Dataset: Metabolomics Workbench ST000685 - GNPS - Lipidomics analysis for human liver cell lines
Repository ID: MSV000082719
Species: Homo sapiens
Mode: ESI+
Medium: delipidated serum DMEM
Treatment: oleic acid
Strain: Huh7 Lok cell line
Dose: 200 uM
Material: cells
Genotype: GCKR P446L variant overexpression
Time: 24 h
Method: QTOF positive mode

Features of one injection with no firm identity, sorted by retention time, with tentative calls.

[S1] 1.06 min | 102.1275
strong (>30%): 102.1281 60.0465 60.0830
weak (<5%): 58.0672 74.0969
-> Tentative composition C6H16N+.

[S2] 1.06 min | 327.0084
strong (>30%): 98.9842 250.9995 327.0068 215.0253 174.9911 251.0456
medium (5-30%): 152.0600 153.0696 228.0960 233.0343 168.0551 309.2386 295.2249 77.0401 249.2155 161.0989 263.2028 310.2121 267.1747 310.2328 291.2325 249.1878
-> Tentative composition C9H19Cl3O4P+.

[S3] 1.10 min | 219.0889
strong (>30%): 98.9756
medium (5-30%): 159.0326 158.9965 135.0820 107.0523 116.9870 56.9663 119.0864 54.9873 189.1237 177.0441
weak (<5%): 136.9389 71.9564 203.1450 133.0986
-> Reads as metal adduct ion.

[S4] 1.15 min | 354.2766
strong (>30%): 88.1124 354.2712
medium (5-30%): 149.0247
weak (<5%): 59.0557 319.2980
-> Small ions: 88.1124 C5H14N+. Ranked ion formulas (unconfirmed): C19H36N3O3+ (score 0.16, explains 60%).

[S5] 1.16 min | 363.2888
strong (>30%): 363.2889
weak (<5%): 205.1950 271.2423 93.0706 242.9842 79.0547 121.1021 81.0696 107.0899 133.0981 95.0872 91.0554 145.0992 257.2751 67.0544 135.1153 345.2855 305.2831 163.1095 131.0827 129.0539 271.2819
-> Composition C23H39O3+; not identified further.

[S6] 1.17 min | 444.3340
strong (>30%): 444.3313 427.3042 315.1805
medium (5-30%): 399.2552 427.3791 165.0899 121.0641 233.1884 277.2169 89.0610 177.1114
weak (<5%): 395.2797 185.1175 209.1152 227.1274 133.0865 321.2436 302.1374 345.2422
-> [M+NH4]+ of C24H42O6, probably CC(C)(C)CC(C)(C)c1ccc(OCCOCCOCCOCCOCCO)cc1. Likely class: Benzene and substituted derivatives.
Chance of each structure for C24H42O6 [M+NH4]+: CC(C)(C)CC(C)(C)c1ccc(OCCOCCOCCOCCOCCO)cc1, p=0.77 | something else, p=0.23
Fragment ions: 121.0641: C8H9O+ | 165.0899: C10H13O2+ | 185.1175: C10H17O3+ | 233.1884: C16H25O+ from *CCOc1ccc(C(C)(C)CC(C)(C)C)cc1 | 315.1805: C16H27O6+ from *c1ccc(OCCOCCOCCOCCOCCO)cc1 | 395.2797: C23H39O5+ (CH7NO lost) | 427.3042: C24H43O6+ (NH3 lost) | 444.3313: C24H46NO6+ (precursor)

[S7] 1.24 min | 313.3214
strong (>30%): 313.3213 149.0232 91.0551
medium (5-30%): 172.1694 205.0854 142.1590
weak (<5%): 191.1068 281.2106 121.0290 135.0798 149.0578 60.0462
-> Ion C19H41N2O+, likely [M+H]+ of C19H40N2O; structure open. Likely class: Carboxylic acids and derivatives.
Fragment ions: 91.0551: C7H7+ | 142.1590: C9H20N+ (C10H21NO lost) | 172.1694: C10H22NO+ (C9H19N lost) | 313.3213: C19H41N2O+ (precursor)

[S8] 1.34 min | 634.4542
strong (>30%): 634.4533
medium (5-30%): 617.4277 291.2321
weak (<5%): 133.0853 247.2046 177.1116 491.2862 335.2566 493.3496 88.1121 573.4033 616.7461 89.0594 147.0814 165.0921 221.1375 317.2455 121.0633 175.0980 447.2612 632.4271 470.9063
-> Tentatively Nonoxynol-9, CCCCCCCCCc1ccc(OCCOCCOCCOCCOCCOCCOCCOCCOCCO)cc1 (C33H60O10, [M+NH4]+). Likely class: Phenol ethers.
Chance of each structure for C33H60O10 [M+NH4]+: Nonoxynol-9, CCCCCCCCCc1ccc(OCCOCCOCCOCCOCCOCCOCCOCCOCCO)cc1, p=0.63 | CCC(C)CCC(CC)c1ccc(OCCOCCOCCOCCOCCOCCOCCOCCOCCO)cc1, p=0.07 | CCC(C)CC(C)(CC)c1ccc(OCCOCCOCCOCCOCCOCCOCCOCCOCCO)cc1, p=0.06 | CCCCCCC(C)(C)c1ccc(OCCOCCOCCOCCOCCOCCOCCOCCOCCO)cc1, p=0.04 | something else, p=0.20
Fragment ions: 89.0594: C4H9O2+ | 133.0853: C6H13O3+ | 147.0814: C10H11O+ | 177.1116: C8H17O4+ | 221.1375: C10H21O5+ | 247.2046: C17H27O+ | 291.2321: C19H31O2+ | 317.2455: C21H33O2+ | 335.2566: C21H35O3+ | 491.2862: C24H43O10+ (C9H21N lost) | 573.4033: C31H57O9+ (C2H7NO lost) | 617.4277: C33H61O10+ (NH3 lost) | 634.4533: C33H64NO10+ (precursor)

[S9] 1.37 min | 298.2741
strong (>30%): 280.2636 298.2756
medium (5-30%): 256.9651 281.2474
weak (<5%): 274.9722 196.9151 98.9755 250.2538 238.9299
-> Tentative composition C18H36NO2+. This spectrum alone may not be enough to confirm it.
Fragment ions: 280.2636: C18H34NO+ (H2O lost) | 281.2474: C18H33O2+ (NH3 lost) | 298.2756: C18H36NO2+ (precursor)

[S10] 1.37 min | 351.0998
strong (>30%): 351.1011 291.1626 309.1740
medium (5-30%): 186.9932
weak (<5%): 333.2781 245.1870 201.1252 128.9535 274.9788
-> Composition C19H20KO4+; not identified further. Another ion of the same compound would help confirm this.

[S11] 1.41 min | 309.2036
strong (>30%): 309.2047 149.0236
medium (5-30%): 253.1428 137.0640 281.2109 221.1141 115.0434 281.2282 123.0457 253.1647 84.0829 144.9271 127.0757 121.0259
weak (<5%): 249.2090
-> Tentative composition C16H30NaO4+.

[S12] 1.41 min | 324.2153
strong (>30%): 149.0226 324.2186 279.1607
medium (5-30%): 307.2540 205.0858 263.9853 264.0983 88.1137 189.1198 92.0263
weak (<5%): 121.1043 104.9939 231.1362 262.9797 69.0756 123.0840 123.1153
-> Ranked ion formulas (unconfirmed): C18H30NO4+ (score 0.22, explains 39%).

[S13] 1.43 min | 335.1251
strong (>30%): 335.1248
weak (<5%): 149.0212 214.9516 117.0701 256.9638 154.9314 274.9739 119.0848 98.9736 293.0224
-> Tentative composition C19H20NaO4+.

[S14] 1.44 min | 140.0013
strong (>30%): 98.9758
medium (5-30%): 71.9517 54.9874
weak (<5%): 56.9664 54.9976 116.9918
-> Reads as inorganic or metal-containing ion.

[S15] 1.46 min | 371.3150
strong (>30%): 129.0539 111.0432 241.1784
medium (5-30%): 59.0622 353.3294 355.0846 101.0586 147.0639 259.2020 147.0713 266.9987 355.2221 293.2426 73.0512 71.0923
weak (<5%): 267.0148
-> Ranked ion formulas (unconfirmed): C22H43O4+ (score 0.68, explains 43%). If right, neutral C22H42O4, [M+H]+. Assuming C22H43O4+: fragment formulas: 241.1784 C14H25O3+, 147.0639 C6H11O4+, 129.0539 C6H9O3+, 111.0432 C6H7O2+, 101.0586 C5H9O2+. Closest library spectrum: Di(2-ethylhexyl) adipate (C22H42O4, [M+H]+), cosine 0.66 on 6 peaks; too weak to name it.
